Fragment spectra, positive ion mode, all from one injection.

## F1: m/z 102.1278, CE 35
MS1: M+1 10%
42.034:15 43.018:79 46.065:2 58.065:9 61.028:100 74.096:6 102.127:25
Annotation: Ion formula C6H16N+; adduct and structure open. Some main peaks are unassigned, so the spectrum may be mixed. Eluted at 9.8 min.

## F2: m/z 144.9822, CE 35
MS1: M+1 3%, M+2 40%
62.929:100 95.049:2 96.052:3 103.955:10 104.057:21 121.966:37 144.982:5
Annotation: Reads as inorganic or metal-containing ion. (p = 0.80). Eluted at 9.8 min.

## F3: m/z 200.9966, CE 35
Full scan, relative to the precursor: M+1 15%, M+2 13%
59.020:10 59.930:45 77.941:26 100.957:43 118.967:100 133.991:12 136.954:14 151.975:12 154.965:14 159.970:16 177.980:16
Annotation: Reads as inorganic or metal-containing ion. (p = 0.80). Eluted at 9.8 min.

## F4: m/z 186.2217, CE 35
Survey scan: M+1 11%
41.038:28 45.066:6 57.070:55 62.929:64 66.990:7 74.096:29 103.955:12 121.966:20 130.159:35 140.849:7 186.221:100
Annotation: Ion formula C12H28N+; adduct and structure open. Likely class: Organonitrogen compounds. (p = 1.00). Eluted at 9.8 min.
Assigned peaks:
  186.221: C12H28N+ precursor
  130.159: C8H20N+ (loss of C4H8)
  74.096: C4H12N+
  57.070: C4H9+
  41.038: C3H5+

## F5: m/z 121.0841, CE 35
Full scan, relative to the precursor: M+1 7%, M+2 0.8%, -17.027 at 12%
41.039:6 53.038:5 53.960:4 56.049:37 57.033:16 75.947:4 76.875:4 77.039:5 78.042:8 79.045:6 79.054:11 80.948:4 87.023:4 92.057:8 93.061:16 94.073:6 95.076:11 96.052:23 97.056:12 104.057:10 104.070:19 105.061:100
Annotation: Ion formula C8H10N+; adduct and structure open. The selected precursor is its M+1 isotope peak. Eluted at 9.8 min.

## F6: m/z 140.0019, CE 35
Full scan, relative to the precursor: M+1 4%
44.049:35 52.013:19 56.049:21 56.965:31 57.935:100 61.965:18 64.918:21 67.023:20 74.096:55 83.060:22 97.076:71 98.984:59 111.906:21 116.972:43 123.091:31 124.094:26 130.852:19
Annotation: Reads as inorganic or metal-containing ion. This scan alone may not settle the call. (p = 0.78). Eluted at 9.8 min.

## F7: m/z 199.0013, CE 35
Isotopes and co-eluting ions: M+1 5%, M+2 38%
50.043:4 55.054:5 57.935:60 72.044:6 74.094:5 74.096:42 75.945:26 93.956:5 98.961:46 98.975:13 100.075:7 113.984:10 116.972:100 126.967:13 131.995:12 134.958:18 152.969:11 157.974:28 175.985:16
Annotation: Reads as inorganic or metal-containing ion. (p = 0.80). Eluted at 9.7 min.

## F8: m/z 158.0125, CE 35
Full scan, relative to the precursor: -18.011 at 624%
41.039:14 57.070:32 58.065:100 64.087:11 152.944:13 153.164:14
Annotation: Low-mass fragments fit 41.039 C3H5+. Eluted at 9.8 min.

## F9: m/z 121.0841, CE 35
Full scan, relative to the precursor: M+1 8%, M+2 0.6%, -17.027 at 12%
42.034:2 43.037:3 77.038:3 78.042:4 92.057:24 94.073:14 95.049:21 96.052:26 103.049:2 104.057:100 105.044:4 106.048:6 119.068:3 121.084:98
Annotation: Ion formula C8H10N+; adduct and structure open. The selected precursor is its M+1 isotope peak. Eluted at 9.8 min.

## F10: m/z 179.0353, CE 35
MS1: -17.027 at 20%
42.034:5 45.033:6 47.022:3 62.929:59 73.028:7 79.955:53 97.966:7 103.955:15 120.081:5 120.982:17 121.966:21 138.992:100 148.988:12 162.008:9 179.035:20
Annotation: Low-mass fragments fit 73.028 C3H5O2+, 45.033 C2H5O+. Eluted at 9.8 min.

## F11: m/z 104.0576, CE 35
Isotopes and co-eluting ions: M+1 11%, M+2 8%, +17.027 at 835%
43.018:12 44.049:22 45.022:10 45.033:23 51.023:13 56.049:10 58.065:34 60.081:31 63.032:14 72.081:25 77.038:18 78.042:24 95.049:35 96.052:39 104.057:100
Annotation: Low-mass fragments fit 58.065 C3H8N+, 56.049 C3H6N+, 45.033 C2H5O+, 44.049 C2H6N+, 43.018 C2H3O+. Eluted at 9.8 min.

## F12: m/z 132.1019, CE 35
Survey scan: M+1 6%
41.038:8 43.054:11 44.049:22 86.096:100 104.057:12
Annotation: [M+H]+ of C6H13NO2; probably Leucine, CC(C)CC(N)C(=O)O or a near isomer. Likely class: Carboxylic acids and derivatives. (p = 0.81). Eluted at 9.8 min.
Structure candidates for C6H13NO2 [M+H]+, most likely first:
  Leucine, CC(C)CC(N)C(=O)O (81%)
  not listed (19%)
Assigned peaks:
  86.096: C5H12N+ (loss of CH2O2)
  44.049: C2H6N+ (loss of C4H8O2)
  43.054: C3H7+ (loss of C3H7NO2)
  41.038: C3H5+ (loss of C3H9NO2)

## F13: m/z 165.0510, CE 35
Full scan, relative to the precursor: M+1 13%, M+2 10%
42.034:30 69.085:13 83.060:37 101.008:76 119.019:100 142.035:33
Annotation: No confident match or formula. Eluted at 9.8 min.

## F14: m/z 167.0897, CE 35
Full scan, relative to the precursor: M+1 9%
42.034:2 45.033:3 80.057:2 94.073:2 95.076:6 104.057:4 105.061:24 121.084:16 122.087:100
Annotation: Ion formula C9H12NO2+; adduct and structure open. The selected precursor is its M+1 isotope peak. Eluted at 9.7 min.

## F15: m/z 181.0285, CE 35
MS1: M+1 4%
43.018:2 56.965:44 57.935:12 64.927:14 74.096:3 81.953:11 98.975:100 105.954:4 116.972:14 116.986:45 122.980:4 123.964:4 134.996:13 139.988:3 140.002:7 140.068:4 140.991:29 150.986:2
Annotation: Reads as inorganic or metal-containing ion. (p = 0.80). Eluted at 9.7 min.

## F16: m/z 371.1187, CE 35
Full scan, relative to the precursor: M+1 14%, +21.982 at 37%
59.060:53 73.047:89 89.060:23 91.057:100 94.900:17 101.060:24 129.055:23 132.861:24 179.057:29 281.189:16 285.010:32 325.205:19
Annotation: Low-mass fragments fit 129.055 C6H9O3+, 101.060 C5H9O2+, 89.060 C4H9O2+, 59.060 C2H7N2+. Commonly read as 89.060 (polyethylene glycol unit), though other structures fit. Eluted at 9.7 min.

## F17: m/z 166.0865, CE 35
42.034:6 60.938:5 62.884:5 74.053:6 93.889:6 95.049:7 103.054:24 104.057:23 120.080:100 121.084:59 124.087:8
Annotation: Neutral losses: CH2O2 to 120.080. Low-mass fragments fit 124.087 C6H10N3+, 120.080 C8H10N+, 103.054 C8H7+, 95.049 C6H7O+, 42.034 C2H4N+. Commonly read as 120.080 (phenylalanine immonium), though other structures fit. Eluted at 9.7 min.

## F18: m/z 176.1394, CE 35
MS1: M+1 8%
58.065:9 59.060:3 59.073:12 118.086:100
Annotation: Best ion formula, uncertain: C7H18N3O2+. (p = 0.84). Eluted at 9.8 min.
Assigned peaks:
  118.086: C5H12NO2+ (loss of C2H6N2)
  58.065: C3H8N+

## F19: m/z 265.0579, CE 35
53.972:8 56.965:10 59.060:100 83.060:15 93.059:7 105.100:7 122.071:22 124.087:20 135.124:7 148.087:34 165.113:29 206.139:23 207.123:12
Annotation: Candidate ion formulas, none certain: C11H13N4S2+ (60% of fragment height). Top candidate: [M+H]+ of C11H12N4S2. Under C11H13N4S2+: fragments: 148.087 C8H10N3+, 124.087 C6H10N3+, 122.071 C6H8N3+, 83.060 C4H7N2+, 59.060 C2H7N2+. The spectrum may be mixed. Eluted at 9.8 min.

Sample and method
Source: Homo sapiens
Instrument: Thermo Orbitrap Fusion Lumos Tribrid
Study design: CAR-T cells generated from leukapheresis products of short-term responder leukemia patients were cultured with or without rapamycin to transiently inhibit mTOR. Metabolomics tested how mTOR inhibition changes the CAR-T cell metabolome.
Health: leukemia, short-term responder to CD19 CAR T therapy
Material: CAR-T cells
Method: HILIC positive mode
Treatment: rapamycin (mTOR inhibitor)
Run details: outcome: Short term responders
Title: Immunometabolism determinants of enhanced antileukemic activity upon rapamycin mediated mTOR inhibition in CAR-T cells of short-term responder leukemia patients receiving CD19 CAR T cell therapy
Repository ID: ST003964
